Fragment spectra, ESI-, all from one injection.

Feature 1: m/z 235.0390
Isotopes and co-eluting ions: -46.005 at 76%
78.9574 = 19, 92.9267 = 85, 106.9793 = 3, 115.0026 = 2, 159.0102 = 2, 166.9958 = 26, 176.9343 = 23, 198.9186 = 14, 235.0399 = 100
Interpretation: Reads as inorganic or metal-containing ion. Retention time: 92 s. Collision energy 30.

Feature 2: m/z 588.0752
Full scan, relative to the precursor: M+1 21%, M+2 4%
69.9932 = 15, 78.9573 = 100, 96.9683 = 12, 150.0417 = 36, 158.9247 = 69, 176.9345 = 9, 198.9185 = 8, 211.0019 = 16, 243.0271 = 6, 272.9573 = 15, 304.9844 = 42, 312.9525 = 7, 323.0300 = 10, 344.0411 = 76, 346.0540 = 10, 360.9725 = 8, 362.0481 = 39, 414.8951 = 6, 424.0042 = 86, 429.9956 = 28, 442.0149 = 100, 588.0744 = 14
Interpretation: Tentatively GDP-L-fucose, CC1OC(OP(=O)(O)OP(=O)(O)OCC2OC(n3cnc4c(=O)[nH]c(N)nc43)C(O)C2O)C(O)C(O)C1O or a related isomer (C16H25N5O15P2, [M-H]-). Class: Purine nucleotides. Retention time: 94 s. Collision energy 30.
Peak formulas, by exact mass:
  69.9932: C2NO2-
  96.9683: H2O4P-
  198.9185: C2HO7P2-
  429.9956: C14H12N2O10P2-•
  588.0744: C16H24N5O15P2- (precursor)
Chance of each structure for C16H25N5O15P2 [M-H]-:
  0.60 GDP-L-fucose, CC1OC(OP(=O)(O)OP(=O)(O)OCC2OC(n3cnc4c(=O)[nH]c(N)nc43)C(O)C2O)C(O)C(O)C1O
  0.40 something else

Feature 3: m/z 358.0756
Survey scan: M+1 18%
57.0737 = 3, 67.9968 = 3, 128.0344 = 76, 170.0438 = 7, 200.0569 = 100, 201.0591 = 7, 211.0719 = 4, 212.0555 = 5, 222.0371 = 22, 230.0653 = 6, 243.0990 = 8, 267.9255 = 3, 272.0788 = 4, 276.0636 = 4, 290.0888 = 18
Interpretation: Ion formula C12H17NNaO10-; adduct and structure open. Another ion of the same compound would help confirm this. Retention time: 113 s. Collision energy 30.

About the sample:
Source: Homo sapiens
Acquired on: Agilent 6545 QTOF
Study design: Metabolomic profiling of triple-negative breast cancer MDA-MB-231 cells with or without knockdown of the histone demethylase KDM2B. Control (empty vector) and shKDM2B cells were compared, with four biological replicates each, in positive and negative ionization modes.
This injection: strain: MDA-MB-231; genotype: KDM2B knockdown (shKDM2B); extract: 80% methanol; material: breast cancer cells; chromatography: Reversed phase; Agilent InfityLab Poroshell 120 SB-C18 (100 x 2.1mm, 2.7um)
Study: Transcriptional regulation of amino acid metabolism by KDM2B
